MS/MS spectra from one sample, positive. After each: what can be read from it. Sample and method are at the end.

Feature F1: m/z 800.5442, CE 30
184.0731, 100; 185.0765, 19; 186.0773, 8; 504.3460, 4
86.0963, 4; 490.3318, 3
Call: Likely formula C43H78NO10P ([M+H]+, ion C43H79NO10P+). Class: Glycerophospholipids. It comes off at 744 s.
Fragment ions: 184.0731 = C5H15NO4P+

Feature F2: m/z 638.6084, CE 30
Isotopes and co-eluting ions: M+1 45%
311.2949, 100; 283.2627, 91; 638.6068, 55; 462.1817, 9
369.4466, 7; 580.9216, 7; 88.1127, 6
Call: Tentative composition C40H80NO4+. It comes off at 735 s.

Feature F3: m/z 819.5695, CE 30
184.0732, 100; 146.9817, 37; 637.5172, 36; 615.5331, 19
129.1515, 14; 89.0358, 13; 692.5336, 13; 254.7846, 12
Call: Tentative composition C47H81NO8P+. The selected precursor is its M+1 isotope peak. The spectrum may be mixed. It comes off at 750 s.

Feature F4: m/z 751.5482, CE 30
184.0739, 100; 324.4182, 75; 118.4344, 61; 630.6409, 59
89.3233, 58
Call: Tentative composition C43H77NO7P+. The selected precursor is its M+1 isotope peak. It comes off at 746 s.

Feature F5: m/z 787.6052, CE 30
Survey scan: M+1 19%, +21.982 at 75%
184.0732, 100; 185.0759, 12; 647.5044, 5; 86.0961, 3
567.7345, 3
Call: Ion formula C44H85NO8P+; adduct and structure open. The selected precursor is its M+1 isotope peak. It comes off at 764 s.

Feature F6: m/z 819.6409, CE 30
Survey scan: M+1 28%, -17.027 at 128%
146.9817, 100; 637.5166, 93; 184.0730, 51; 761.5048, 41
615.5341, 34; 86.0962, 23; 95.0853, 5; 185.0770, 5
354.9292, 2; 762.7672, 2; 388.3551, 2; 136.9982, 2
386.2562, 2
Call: By mass alone: 95.0853 C7H11+, 86.0962 C5H12N+. No confident formula. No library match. It comes off at 782 s.

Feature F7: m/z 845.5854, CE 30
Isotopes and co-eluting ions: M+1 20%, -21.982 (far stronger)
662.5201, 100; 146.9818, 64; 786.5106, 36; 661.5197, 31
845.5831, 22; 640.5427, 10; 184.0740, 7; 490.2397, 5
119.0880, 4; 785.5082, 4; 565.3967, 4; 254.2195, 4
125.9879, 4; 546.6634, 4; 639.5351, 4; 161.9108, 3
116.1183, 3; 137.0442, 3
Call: Ion formula C47H84NNaO8P+; adduct and structure open. The selected precursor is its M+1 isotope peak. It comes off at 759 s.

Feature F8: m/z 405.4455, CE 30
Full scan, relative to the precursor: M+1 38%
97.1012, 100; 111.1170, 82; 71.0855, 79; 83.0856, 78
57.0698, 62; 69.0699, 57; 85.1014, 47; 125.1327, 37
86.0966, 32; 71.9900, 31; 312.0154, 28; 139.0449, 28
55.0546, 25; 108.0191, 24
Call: By mass alone: 125.1327 C9H17+, 111.1170 C8H15+, 108.0191 C4H2N3O+, 97.1012 C7H13+, 86.0966 C5H12N+, 85.1014 C6H13+, 83.0856 C6H11+, 71.0855 C5H11+, 69.0699 C5H9+, 57.0698 C4H9+, 55.0546 C4H7+. No confident formula. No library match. It comes off at 744 s.

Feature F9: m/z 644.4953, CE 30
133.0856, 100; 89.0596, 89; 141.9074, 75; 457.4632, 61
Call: Tentative composition C32H70NO11+. This scan alone may not settle the call. It comes off at 785 s.
Possible structures for C32H66O11 [M+NH4]+ (probability): CCCCCCCCCCCCOCCOCCOCCOCCOCCOCCOCCOCCOCCOCCO (22%) | none of these (78%)
Fragment ions: 89.0596 = C4H9O2+ | 133.0856 = C6H13O3+

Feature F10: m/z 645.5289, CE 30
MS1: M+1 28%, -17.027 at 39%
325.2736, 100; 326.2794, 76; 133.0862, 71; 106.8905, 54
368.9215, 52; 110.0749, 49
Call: Tentative composition C40H70NO5+. The selected precursor is its M+1 isotope peak. It comes off at 774 s.

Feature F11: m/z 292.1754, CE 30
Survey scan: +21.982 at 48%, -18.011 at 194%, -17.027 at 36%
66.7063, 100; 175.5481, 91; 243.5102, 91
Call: Ion formula C13H26NO6+; adduct and structure open. Another ion of the same compound would help confirm this. Much of the strong signal is not assigned to this ion. It comes off at 755 s.

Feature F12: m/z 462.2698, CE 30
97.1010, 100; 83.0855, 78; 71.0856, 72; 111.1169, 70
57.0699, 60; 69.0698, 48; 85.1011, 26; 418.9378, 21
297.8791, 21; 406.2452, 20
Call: Formula candidates: C22H40NO9+ (score 0.83, explains 80%). The first would be C22H36O9 as [M+NH4]+. Assuming C22H40NO9+: assigned ions: 111.1169 C8H15+, 97.1010 C7H13+, 85.1011 C6H13+, 83.0855 C6H11+, 71.0856 C5H11+, 69.0698 C5H9+, 57.0699 C4H9+. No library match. The spectrum may be mixed. It comes off at 758 s.

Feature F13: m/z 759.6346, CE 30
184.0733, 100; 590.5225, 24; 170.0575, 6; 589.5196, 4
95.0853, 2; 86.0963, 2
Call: Tentatively the lipid SM 38:1;O2 (C43H87N2O6P, [M+H]+). The spectrum may be mixed. It comes off at 767 s.
Fragment ions: 170.0575 = C4H13NO4P+ | 184.0733 = C5H15NO4P+

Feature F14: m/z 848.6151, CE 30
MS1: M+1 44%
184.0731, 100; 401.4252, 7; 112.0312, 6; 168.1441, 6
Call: Likely formula C49H86NO8P ([M+H]+, ion C49H87NO8P+). Class: Glycerophospholipids. It comes off at 737 s.
Fragment ions: 184.0731 = C5H15NO4P+

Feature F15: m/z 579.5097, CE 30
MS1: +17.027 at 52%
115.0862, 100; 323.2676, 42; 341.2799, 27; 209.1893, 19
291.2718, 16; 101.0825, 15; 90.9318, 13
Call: Tentative composition C35H67N2O4+. It comes off at 707 s.
Fragment ions: 115.0862 = C5H11N2O+ | 209.1893 = C14H25O+ | 341.2799 = C19H37N2O3+

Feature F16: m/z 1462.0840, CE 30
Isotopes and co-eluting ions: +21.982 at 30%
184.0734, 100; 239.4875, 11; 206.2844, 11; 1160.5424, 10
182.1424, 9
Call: Tentatively the lipid PC 31:0 (C39H78NO8P, [2M+Na]+). Another ion of the same compound would help confirm this. It comes off at 721 s.

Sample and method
Organism: Caenorhabditis elegans
Acquired on: Thermo Orbitrap ID-X Tribrid
Material: whole worms (day 1 adults)
Time: day 1 adult
Genotype: wild type
Medium: NGM plates with OP50, 51 mM NaCl
Method: positive mode lipidomics, C18
Run details: sample source: C.Elegans tissue
Data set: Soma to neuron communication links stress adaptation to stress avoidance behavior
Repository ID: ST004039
